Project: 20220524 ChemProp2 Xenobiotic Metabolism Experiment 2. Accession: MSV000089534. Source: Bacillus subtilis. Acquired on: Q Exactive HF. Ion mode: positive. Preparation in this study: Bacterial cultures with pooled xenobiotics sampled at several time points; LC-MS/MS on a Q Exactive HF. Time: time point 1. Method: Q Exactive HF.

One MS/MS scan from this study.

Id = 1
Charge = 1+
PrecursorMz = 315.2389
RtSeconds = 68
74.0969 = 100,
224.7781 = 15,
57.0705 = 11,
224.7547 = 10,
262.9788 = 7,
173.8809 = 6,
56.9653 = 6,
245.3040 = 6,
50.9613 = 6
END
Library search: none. Candidate ion formulas, none certain: C15H31N4O3+ 0.10. Small ions: 74.0969 C4H12N+.
